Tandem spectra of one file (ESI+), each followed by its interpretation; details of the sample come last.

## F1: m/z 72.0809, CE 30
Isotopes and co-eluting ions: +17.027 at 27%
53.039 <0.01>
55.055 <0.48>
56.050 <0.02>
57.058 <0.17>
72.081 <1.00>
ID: C4H10N+; most likely C4H9N as [M+H]+. No structure assigned. RT 9.5 min.
Annotated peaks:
  55.055 C4H7+ (NH3 lost)
  56.050 C3H6N+ (CH4 lost)
  72.081 C4H10N+ (precursor)
Candidates, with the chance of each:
  Pyrrolidine, C1CCNC1 as [M+H]+: 25%
  1-amino-2-methylpropan-2-ol, CC(C)(O)CN as [M+H-H2O]+: 5%
  not listed: 70%

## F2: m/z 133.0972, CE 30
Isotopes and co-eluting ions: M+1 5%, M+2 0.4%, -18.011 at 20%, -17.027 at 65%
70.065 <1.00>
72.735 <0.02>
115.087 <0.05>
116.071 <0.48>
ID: [M+H]+ of C5H12N2O2, probably Ornithine, NCCCC(N)C(=O)O. Likely class: Carboxylic acids and derivatives. RT 9.5 min.
Annotated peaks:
  70.065 C4H8N+ (CH5NO2 lost)
  115.087 C5H11N2O+ (H2O lost)
  116.071 C5H10NO2+ (NH3 lost)
Candidates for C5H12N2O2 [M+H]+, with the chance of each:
  Ornithine, NCCCC(N)C(=O)O: 83%
  not listed: 17%

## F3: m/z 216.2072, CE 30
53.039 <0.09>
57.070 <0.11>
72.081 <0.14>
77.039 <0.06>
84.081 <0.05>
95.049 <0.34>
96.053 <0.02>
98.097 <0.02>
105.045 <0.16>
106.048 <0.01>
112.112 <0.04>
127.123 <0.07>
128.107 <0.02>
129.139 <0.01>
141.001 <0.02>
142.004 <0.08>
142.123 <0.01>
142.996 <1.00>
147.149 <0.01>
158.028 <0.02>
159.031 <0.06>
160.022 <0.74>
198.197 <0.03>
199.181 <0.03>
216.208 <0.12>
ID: Tentative composition C11H26N3O+. Some main peaks are unassigned, so the spectrum may be mixed. The spectrum may be mixed. RT 9.6 min.

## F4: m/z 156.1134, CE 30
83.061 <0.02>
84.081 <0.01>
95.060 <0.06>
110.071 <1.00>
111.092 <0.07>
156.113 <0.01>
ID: C7H14N3O+; most likely C7H13N3O as [M+H]+. No structure assigned. The spectrum may be mixed. RT 9.6 min.
Annotated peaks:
  95.060 C5H7N2+ (C2H7NO lost)
  110.071 C5H8N3+ (C2H6O lost)
  111.092 C6H11N2+ (CH3NO lost)
  156.113 C7H14N3O+ (precursor)

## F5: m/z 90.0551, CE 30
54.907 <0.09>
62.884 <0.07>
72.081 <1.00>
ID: Tentative composition C3H8NO2+. Some main peaks are unassigned, so the spectrum may be mixed. RT 9.6 min.

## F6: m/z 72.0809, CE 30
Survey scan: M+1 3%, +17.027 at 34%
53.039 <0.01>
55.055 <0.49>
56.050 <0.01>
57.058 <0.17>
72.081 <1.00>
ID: Composition C4H10N+; not identified further. May be an in-source fragment. RT 9.6 min.
Annotated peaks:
  55.055 C4H7+ (NH3 lost)
  72.081 C4H10N+ (precursor)

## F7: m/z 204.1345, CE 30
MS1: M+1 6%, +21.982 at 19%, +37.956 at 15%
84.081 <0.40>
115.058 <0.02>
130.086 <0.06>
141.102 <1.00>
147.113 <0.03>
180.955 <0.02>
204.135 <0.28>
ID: Tentatively N(6)-glycyl-lysine, NCC(=O)NCCCCC(N)C(=O)O (C8H17N3O3, [M+H]+). Likely class: Carboxylic acids and derivatives. RT 9.6 min.
Annotated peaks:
  84.081 C5H10N+ (C3H8N2O3 lost)
  130.086 C6H12NO2+ (C2H6N2O lost)
  141.102 C7H13N2O+ (CH5NO2 lost)
  204.135 C8H18N3O3+ (precursor)
Candidates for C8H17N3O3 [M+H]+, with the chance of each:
  N(6)-glycyl-lysine, NCC(=O)NCCCCC(N)C(=O)O: 51%
  not listed: 49%

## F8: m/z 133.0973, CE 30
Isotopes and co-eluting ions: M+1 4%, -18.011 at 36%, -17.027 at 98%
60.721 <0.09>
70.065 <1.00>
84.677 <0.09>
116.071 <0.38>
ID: [M+H]+ of C5H12N2O2, probably Ornithine, NCCCC(N)C(=O)O. Likely class: Carboxylic acids and derivatives. RT 9.6 min.
Annotated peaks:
  70.065 C4H8N+ (CH5NO2 lost)
  116.071 C5H10NO2+ (NH3 lost)
Candidates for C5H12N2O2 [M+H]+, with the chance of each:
  Ornithine, NCCCC(N)C(=O)O: 83%
  not listed: 17%

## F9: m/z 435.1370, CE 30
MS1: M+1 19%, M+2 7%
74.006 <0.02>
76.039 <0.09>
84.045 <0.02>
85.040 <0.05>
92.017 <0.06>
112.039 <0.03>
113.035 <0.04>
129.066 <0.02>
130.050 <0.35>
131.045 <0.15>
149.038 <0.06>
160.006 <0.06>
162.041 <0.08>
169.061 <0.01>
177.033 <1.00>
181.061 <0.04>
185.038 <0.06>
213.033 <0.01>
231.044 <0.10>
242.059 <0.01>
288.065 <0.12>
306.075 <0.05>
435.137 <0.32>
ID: Ranked ion formulas (unconfirmed): C16H27N4O6S2+, score 0.62. Top candidate: [M+H]+ of C16H26N4O6S2. Under C16H27N4O6S2+: peaks explained: 306.075 C10H16N3O6S+, 288.065 C10H14N3O5S+, 181.061 C8H9N2O3+, 160.006 C5H6NO3S+, 131.045 C4H7N2O3+, 130.050 C5H8NO3+, 92.017 C2H6NOS+, 85.040 C3H5N2O+, 76.039 C2H6NO2+. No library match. RT 9.6 min.

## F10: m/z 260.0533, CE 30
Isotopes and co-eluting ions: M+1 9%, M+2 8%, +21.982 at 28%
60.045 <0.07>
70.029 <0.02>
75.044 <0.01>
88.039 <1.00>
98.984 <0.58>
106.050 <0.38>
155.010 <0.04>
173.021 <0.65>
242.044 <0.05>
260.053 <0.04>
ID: [M+H]+ of C6H14NO8P, probably glycero-3-phosphoserine, NC(COP(=O)(O)OCC(O)CO)C(=O)O. Likely class: Glycerophospholipids. RT 9.6 min.
Annotated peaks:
  60.045 C2H6NO+
  88.039 C3H6NO2+ (C3H9O6P lost)
  98.984 H4O4P+ (C6H11NO4 lost)
  106.050 C3H8NO3+ (C3H7O5P lost)
  173.021 C3H10O6P+ (C3H5NO2 lost)
  260.053 C6H15NO8P+ (precursor)
Candidates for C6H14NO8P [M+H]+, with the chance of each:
  glycero-3-phosphoserine, NC(COP(=O)(O)OCC(O)CO)C(=O)O: 75%
  NC(COP(=O)(O)OC(CO)CO)C(=O)O: 5%
  not listed: 20%

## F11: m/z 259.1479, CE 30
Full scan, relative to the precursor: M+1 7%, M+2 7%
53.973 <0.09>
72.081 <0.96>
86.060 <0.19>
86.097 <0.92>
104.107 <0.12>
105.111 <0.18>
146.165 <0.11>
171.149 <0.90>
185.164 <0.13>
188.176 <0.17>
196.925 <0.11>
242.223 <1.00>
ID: Tentative composition C12H23N2O2S+. A better scan would help confirm this. RT 9.6 min.
Annotated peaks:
  72.081 C4H10N+ (C8H13NO2S lost)
  86.060 C4H8NO+ (C8H15NOS lost)
  86.097 C5H12N+ (C7H11NO2S lost)
  104.107 C5H14NO+ (C7H9NOS lost)
  171.149 C9H19N2O+ (C3H4OS lost)
  185.164 C10H21N2O+ (C2H2OS lost)

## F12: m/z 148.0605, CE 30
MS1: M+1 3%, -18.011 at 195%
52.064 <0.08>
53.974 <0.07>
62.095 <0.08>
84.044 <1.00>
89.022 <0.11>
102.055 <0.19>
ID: [M+H]+ of C5H9NO4, probably glutamic acid, NC(CCC(=O)O)C(=O)O. Likely class: Carboxylic acids and derivatives. A better scan would help confirm this. RT 9.6 min.
Annotated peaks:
  84.044 C4H6NO+ (CH2O2 + H2O lost)
  102.055 C4H8NO2+ (CH2O2 lost)
Candidates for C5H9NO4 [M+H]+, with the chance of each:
  glutamic acid, NC(CCC(=O)O)C(=O)O: 87%
  not listed: 13%

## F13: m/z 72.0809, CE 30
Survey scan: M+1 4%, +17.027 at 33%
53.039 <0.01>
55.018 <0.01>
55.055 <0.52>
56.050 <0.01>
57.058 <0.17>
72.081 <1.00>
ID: Composition C4H10N+; not identified further. May be an in-source fragment. RT 9.6 min.
Annotated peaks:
  55.055 C4H7+ (NH3 lost)
  72.081 C4H10N+ (precursor)

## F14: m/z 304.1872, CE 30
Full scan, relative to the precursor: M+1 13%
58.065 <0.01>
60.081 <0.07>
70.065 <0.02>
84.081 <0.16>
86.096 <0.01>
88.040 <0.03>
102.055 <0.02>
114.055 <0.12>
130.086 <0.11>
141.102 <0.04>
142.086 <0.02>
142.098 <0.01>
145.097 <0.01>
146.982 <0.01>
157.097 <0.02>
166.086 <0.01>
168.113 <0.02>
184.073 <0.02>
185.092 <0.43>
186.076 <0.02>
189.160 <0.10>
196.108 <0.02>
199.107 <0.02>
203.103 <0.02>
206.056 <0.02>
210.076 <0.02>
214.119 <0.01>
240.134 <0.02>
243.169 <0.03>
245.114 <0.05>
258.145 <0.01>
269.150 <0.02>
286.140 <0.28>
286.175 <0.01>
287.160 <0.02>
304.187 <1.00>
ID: Tentative composition C13H26N3O5+. RT 9.7 min.
Annotated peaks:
  60.081 C3H10N+
  84.081 C5H10N+
  88.040 C3H6NO2+
  102.055 C4H8NO2+
  114.055 C5H8NO2+ (C8H18N2O3 lost)
  130.086 C6H12NO2+ (C7H14N2O3 lost)
  141.102 C7H13N2O+ (C6H13NO4 lost)
  157.097 C7H13N2O2+ (C6H13NO3 lost)
  185.092 C8H13N2O3+ (C5H13NO2 lost)
  186.076 C8H12NO4+ (C5H14N2O lost)
  189.160 C9H21N2O2+ (C4H5NO3 lost)
  199.107 C9H15N2O3+ (C4H11NO2 lost)
  203.103 C8H15N2O4+ (C5H11NO lost)
  240.134 C11H18N3O3+ (C2H8O2 lost)
  245.114 C10H17N2O5+ (C3H9N lost)
  269.150 C13H21N2O4+ (H2O + NH3 lost)
  287.160 C13H23N2O5+ (NH3 lost)
  304.187 C13H26N3O5+ (precursor)

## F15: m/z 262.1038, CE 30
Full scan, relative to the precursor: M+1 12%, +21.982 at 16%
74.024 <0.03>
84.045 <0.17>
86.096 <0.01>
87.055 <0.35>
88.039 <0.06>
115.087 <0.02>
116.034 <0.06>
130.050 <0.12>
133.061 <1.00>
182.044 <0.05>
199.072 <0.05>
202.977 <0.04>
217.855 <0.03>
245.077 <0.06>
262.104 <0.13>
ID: [M+H]+ of C9H15N3O6, probably gamma-Glutamylasparagine, NC(=O)CC(NC(=O)CCC(N)C(=O)O)C(=O)O. Likely class: Carboxylic acids and derivatives. RT 9.7 min.
Annotated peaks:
  84.045 C4H6NO+ (C5H10N2O5 lost)
  87.055 C3H7N2O+ (C6H9NO5 lost)
  88.039 C3H6NO2+ (C6H10N2O4 lost)
  116.034 C4H6NO3+ (piece *C(CC(N)=O)C(=O)O)
  130.050 C5H8NO3+ (piece *C(=O)CCC(N)C(=O)O)
  133.061 C4H9N2O3+ (piece *NC(CC(N)=O)C(=O)O)
  182.044 C8H8NO4+ (CH8N2O2 lost)
  199.072 C8H11N2O4+ (CH5NO2 lost)
  245.077 C9H13N2O6+ (NH3 lost)
  262.104 C9H16N3O6+ (precursor)
Candidates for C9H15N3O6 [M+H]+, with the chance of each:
  gamma-Glutamylasparagine, NC(=O)CC(NC(=O)CCC(N)C(=O)O)C(=O)O: 72%
  glu-asn, NC(=O)CC(NC(=O)C(N)CCC(=O)O)C(=O)O: 3%
  not listed: 25%

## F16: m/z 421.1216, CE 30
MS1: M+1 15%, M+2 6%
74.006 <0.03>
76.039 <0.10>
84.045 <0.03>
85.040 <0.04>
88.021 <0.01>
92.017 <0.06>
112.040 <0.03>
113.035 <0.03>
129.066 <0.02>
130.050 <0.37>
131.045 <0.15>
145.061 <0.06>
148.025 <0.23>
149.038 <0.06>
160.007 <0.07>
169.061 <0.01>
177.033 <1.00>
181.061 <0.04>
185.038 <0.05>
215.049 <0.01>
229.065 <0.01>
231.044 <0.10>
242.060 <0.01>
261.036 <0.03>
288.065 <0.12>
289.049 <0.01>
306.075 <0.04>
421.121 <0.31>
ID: Small ions: 145.061 C5H9N2O3+, 130.050 C5H8NO3+, 76.039 C2H6NO2+. Ranked ion formulas (unconfirmed): C15H25N4O6S2+, score 0.47. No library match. RT 9.7 min.

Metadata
Species: Arabidopsis thaliana
MS platform: Thermo Q Exactive HF hybrid Orbitrap
Method: HILIC amide, positive mode
Material: plant tissue
Data set: Arabidopsis Nit1 knockout metabolomics
Repository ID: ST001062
